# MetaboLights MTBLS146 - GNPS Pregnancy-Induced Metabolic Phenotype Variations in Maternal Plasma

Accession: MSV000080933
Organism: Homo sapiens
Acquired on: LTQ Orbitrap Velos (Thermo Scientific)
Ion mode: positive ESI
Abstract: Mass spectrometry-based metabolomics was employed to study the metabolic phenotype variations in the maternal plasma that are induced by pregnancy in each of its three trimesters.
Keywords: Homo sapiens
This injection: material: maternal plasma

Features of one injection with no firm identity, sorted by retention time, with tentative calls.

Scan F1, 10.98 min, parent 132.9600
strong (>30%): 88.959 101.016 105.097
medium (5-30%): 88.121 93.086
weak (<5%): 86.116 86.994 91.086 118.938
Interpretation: Likely inorganic or metal-containing ion. A better scan would help confirm this. Confidence 0.78.

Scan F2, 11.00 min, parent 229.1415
strong (>30%): 129.088 147.067 211.134 [C12H19O3+ loss of H2O]
medium (5-30%): 111.113 176.176 187.046 193.112 194.162 201.109 212.194
weak (<5%): 71.054 117.141 133.122 134.153 143.080 169.184 170.882 173.100 183.104 185.217 188.148 197.242 199.064 200.165 202.046 209.208 214.212
Interpretation: Ion formula probably C12H21O4+. A better scan would help confirm this. Confidence 0.87.

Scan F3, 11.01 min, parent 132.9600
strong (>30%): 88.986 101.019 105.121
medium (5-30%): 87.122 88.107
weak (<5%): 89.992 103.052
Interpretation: Likely inorganic or metal-containing ion. A better scan would help confirm this. Confidence 0.78.

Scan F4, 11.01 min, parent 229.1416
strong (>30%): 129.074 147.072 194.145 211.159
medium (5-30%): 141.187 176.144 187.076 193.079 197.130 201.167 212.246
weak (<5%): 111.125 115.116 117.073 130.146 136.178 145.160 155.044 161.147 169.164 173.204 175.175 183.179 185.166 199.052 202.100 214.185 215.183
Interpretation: Ion formula probably C12H21O4+. A better scan would help confirm this. Much of the strong signal is not assigned to this ion.

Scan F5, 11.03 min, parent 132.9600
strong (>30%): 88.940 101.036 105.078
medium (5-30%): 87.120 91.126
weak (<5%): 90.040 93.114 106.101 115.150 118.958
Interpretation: Likely inorganic or metal-containing ion. A better scan would help confirm this. Confidence 0.78.

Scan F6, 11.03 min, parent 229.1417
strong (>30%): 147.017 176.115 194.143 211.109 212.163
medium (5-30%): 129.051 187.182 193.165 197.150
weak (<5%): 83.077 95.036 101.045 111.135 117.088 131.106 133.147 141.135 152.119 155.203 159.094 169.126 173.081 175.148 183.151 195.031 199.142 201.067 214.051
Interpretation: Ion formula probably C12H21O4+. A better scan would help confirm this. Much of the strong signal is not assigned to this ion.

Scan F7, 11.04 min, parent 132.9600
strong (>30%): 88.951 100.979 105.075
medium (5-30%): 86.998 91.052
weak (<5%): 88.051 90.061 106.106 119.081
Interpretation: Likely inorganic or metal-containing ion. A better scan would help confirm this. Confidence 0.78.

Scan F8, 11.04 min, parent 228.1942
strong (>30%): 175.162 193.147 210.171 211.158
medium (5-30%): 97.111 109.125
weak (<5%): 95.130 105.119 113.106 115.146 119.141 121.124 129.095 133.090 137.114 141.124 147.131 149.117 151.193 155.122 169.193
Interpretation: Ion formula probably C13H26NO2+. A better scan would help confirm this.

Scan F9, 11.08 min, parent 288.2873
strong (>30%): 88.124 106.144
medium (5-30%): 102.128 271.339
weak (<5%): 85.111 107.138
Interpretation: Ion formula probably C17H38NO2+. A better scan would help confirm this. Much of the strong signal is not assigned to this ion.

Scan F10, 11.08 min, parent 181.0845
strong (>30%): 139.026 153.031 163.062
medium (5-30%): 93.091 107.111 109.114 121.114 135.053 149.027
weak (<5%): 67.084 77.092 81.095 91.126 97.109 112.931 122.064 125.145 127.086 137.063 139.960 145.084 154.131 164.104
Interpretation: Ion formula probably C10H13O3+. A better scan would help confirm this. Much of the strong signal is not assigned to this ion.

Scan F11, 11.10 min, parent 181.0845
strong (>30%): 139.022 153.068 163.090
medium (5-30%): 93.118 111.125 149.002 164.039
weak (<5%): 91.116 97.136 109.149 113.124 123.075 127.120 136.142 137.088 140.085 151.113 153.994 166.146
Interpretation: Ion formula probably C10H13O3+. A better scan would help confirm this. Much of the strong signal is not assigned to this ion.

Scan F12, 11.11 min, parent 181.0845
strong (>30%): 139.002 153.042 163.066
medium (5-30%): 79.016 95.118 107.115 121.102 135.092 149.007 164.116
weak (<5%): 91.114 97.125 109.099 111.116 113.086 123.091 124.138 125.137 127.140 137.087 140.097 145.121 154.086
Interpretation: Ion formula probably C10H13O3+. A better scan would help confirm this. Much of the strong signal is not assigned to this ion.

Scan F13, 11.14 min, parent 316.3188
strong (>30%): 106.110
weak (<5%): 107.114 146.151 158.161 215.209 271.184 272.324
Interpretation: Ion formula probably C19H42NO2+. A better scan would help confirm this. Much of the strong signal is not assigned to this ion.

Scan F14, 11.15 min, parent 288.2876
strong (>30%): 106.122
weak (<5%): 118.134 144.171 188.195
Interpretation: Ion formula probably C17H38NO2+. Much of the strong signal is not assigned to this ion.

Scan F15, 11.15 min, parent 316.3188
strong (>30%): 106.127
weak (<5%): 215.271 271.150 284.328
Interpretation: Ion formula probably C19H42NO2+. A better scan would help confirm this. Much of the strong signal is not assigned to this ion.

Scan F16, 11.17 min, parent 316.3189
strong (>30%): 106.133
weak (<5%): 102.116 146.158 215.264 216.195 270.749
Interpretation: Ion formula probably C19H42NO2+. A better scan would help confirm this. Much of the strong signal is not assigned to this ion.

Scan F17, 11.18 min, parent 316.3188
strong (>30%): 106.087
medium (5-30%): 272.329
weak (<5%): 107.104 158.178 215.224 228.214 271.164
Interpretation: Ion formula probably C19H42NO2+. A better scan would help confirm this. Confidence 0.62.

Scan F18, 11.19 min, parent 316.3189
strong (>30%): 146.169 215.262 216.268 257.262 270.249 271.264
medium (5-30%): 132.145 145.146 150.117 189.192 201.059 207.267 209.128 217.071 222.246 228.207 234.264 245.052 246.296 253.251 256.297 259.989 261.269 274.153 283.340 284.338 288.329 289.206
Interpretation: Ion formula probably C19H42NO2+. A better scan would help confirm this. Much of the strong signal is not assigned to this ion.

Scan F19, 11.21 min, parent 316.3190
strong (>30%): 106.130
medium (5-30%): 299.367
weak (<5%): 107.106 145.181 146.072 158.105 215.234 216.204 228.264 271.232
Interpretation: Ion formula probably C19H42NO2+. A better scan would help confirm this. Much of the strong signal is not assigned to this ion.
